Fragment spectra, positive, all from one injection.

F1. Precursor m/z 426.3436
50-100%: [89.0598 [C4H9O2+]]
15-50%: [71.0857 [C5H11+]; 133.0860 [C6H13O3+]; 380.8309; 85.1012 [C6H13+]; 264.8734; 398.8420; 403.8467; 57.0700 [C4H9+]; 248.9009]
4-15%: [287.8894; 266.8738; 271.9165; 84.9598; 216.9510; 421.8586; 130.0866; 289.8891]
ID: [M+NH4]+ of C21H44O7; a weak lead is CCCCCCCCCOCCOCCOCCOCCOCCOCCO or something close to it. This scan alone may not settle the call. Confidence 0.51. RT = 846 s Collision energy 35.
Candidates for C21H44O7 [M+NH4]+, with the chance of each: CCCCCCCCCOCCOCCOCCOCCOCCOCCO (0.33); CC(C)CCCCCCOCCOCCOCCOCCOCCOCCO (in silico) (0.03); not listed (0.64)

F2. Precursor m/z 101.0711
50-100%: [59.0604 [C2H7N2+ loss of C2H2O]]
15-50%: [101.0711 [precursor]]
4-15%: [79.0180; 60.0445 [C2H6NO+ loss of C2H3N]; 70.0126; 61.0397; 74.0965]
ID: C4H9N2O+; most likely C4H8N2O as [M+H]+. No structure assigned. Confidence 0.79. The spectrum may be mixed. RT = 847 s Collision energy 35.
Candidates for C4H8N2O [M+H]+, with the chance of each: N-(1-aminoethenyl)acetamide, C=C(N)NC(C)=O (0.19); N-(methyliminomethyl)acetamide, CN=CNC(C)=O (0.07); not listed (0.74)

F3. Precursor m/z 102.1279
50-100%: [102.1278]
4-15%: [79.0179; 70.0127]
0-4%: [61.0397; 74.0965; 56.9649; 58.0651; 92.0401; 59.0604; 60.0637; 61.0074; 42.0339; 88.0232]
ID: Tentative composition C6H16N+. RT = 847 s Collision energy 35.

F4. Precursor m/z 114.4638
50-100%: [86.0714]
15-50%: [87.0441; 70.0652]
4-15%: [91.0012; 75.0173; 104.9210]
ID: Formula: undetermined. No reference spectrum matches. RT = 848 s Collision energy 35.

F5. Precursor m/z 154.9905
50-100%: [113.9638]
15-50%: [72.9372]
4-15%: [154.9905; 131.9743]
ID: Likely inorganic or metal-containing ion. Confidence 0.80. RT = 848 s Collision energy 35.

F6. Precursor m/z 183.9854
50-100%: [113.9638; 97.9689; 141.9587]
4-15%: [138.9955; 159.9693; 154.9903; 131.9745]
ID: Likely inorganic or metal-containing ion. Confidence 0.80. The spectrum may be mixed. RT = 848 s Collision energy 35.

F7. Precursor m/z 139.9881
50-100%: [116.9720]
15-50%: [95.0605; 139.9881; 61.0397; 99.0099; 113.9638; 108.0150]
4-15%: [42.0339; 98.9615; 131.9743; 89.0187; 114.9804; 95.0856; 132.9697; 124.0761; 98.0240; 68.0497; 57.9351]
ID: Formula: undetermined. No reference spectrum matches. RT = 848 s Collision energy 35.

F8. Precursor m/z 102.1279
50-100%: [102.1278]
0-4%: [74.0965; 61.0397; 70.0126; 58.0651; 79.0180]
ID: C6H16N+; most likely C6H15N as [M+H]+. No structure assigned. RT = 848 s Collision energy 35.

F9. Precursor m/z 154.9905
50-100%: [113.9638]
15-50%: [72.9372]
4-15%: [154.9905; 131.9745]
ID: Likely inorganic or metal-containing ion. Confidence 0.80. RT = 849 s Collision energy 35.

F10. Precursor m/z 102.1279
50-100%: [102.1278 [precursor]]
0-4%: [74.0965 [C4H12N+ loss of C2H4]; 61.0397; 58.0652 [C3H8N+ loss of C3H8]; 70.0126]
ID: C6H16N+; most likely C6H15N as [M+H]+. No structure assigned. Confidence 0.80. RT = 849 s Collision energy 35.
Candidates for C6H15N [M+H]+, with the chance of each: Triethylamine, CCN(CC)CC (0.42); hexylamine, CCCCCCN (0.13); not listed (0.45)

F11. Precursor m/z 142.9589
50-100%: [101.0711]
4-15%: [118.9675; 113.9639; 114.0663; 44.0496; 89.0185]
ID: Formula: undetermined. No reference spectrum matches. The spectrum may be mixed. RT = 849 s Collision energy 35.

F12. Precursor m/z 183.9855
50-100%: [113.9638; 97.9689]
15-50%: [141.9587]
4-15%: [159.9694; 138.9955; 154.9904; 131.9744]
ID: Likely inorganic or metal-containing ion. Confidence 0.80. The spectrum may be mixed. RT = 849 s Collision energy 35.

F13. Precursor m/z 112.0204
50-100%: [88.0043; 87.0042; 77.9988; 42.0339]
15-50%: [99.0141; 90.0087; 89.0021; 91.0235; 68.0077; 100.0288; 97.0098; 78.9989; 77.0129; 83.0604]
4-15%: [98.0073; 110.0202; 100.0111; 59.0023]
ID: Formula: undetermined. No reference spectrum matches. The spectrum may be mixed. RT = 849 s Collision energy 35.

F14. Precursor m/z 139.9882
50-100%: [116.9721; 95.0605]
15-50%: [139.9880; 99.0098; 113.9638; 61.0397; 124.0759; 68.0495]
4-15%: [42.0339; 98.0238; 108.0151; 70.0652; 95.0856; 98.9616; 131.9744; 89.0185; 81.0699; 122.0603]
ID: Formula: undetermined. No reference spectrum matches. RT = 849 s Collision energy 35.

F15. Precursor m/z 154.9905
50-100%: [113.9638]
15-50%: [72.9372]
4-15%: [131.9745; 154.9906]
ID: Likely inorganic or metal-containing ion. Confidence 0.80. RT = 850 s Collision energy 35.

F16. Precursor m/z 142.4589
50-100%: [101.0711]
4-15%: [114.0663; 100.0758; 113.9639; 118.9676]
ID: Formula: undetermined. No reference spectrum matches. RT = 850 s Collision energy 35.

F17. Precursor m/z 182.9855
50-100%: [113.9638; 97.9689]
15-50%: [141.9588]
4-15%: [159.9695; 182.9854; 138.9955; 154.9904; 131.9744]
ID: Likely inorganic or metal-containing ion. Confidence 0.80. RT = 850 s Collision energy 35.

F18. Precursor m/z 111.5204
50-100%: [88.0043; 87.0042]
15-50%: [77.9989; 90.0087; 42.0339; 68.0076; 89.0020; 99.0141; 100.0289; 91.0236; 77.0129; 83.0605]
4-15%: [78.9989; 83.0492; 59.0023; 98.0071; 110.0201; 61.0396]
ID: Formula: undetermined. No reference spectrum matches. The spectrum may be mixed. RT = 850 s Collision energy 35.

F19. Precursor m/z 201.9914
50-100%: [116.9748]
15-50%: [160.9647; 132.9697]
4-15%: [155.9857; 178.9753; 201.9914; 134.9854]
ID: Likely inorganic or metal-containing ion. Confidence 0.80. RT = 850 s Collision energy 35.

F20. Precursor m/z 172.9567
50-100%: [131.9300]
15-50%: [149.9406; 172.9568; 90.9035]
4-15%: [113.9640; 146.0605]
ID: Likely inorganic or metal-containing ion. Confidence 0.80. RT = 850 s Collision energy 35.

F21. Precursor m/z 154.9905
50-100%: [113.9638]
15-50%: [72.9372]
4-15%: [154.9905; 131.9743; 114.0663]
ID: Likely inorganic or metal-containing ion. Confidence 0.80. RT = 851 s Collision energy 35.

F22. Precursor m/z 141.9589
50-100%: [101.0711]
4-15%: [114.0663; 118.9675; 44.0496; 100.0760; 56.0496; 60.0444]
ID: Formula: undetermined. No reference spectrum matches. RT = 851 s Collision energy 35.

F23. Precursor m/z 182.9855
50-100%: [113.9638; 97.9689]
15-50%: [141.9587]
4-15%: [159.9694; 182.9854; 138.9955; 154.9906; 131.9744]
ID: Likely inorganic or metal-containing ion. Confidence 0.80. RT = 851 s Collision energy 35.

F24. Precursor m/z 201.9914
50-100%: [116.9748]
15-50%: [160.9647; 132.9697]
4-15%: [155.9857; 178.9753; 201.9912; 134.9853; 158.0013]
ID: Likely inorganic or metal-containing ion. Confidence 0.80. RT = 851 s Collision energy 35.

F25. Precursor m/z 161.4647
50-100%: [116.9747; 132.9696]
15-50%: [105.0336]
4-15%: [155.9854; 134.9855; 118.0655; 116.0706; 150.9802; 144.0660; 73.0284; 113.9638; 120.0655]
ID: Formula: undetermined. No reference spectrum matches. RT = 851 s Collision energy 35.

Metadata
Acquired on: Thermo Orbitrap Exploris 480
Run type: pooled QC
Run details: material: Urine; sample source: Solvent Mixture; chromatography: Reversed phase; ACQUITY UPLC HSS C18 (100 x 2.1mm,1.8um)
Data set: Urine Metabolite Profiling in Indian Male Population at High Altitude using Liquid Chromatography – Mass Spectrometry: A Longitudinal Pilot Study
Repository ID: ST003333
